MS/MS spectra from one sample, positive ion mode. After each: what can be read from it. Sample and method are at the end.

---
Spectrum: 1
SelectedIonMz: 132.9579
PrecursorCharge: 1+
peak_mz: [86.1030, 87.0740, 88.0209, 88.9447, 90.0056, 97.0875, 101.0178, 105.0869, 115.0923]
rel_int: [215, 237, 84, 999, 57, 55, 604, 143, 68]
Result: Reads as inorganic or metal-containing ion. This scan alone may not settle the call. Estimated probability 0.66. Elutes at 501 s.

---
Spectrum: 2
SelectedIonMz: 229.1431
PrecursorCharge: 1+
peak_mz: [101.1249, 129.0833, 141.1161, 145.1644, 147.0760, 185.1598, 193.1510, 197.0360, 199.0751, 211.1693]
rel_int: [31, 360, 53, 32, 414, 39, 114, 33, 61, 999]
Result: Best ion formula, uncertain: C12H21O4+. This scan alone may not settle the call. Some main peaks are unassigned, so the spectrum may be mixed. Elutes at 502 s.

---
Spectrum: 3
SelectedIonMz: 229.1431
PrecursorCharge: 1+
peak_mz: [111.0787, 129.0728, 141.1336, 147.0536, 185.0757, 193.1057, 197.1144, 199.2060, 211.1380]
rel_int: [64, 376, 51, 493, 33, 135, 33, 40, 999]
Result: Best ion formula, uncertain: C12H21O4+. This scan alone may not settle the call. Some main peaks are unassigned, so the spectrum may be mixed. Elutes at 500 s.

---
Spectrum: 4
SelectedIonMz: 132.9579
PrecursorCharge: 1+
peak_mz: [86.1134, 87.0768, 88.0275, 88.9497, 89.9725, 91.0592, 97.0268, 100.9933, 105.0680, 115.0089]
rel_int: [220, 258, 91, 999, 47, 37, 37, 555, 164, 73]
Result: Reads as inorganic or metal-containing ion. This scan alone may not settle the call. Estimated probability 0.63. Elutes at 502 s.

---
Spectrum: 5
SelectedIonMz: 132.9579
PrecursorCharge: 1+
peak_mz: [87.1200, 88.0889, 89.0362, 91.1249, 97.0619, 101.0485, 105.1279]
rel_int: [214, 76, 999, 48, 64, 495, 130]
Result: Reads as inorganic or metal-containing ion. This scan alone may not settle the call. Estimated probability 0.72. Elutes at 500 s.

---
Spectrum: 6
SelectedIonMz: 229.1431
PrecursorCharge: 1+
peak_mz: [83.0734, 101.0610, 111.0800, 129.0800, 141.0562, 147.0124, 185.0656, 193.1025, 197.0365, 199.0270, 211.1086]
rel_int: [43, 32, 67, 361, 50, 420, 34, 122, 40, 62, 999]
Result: Composition C12H21O4+; not identified further. This scan alone may not settle the call. Some main peaks are unassigned, so the spectrum may be mixed. Elutes at 503 s.

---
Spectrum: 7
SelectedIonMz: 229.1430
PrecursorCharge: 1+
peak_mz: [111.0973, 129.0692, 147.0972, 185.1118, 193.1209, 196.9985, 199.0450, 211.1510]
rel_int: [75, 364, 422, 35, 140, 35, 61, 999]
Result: Best ion formula, uncertain: C12H21O4+. This scan alone may not settle the call. Some main peaks are unassigned, so the spectrum may be mixed. Elutes at 501 s.

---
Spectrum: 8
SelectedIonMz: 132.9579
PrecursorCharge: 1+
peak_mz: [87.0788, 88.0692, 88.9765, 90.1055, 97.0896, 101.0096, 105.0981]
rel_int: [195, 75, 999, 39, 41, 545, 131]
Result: Reads as inorganic or metal-containing ion. This scan alone may not settle the call. Estimated probability 0.64. Elutes at 503 s.

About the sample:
Instrument: LTQ Orbitrap Velos (Thermo Scientific)
Preparation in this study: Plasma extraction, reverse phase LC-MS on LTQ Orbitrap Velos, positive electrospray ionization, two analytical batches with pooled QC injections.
Sample: run type: pooled QC
Dataset: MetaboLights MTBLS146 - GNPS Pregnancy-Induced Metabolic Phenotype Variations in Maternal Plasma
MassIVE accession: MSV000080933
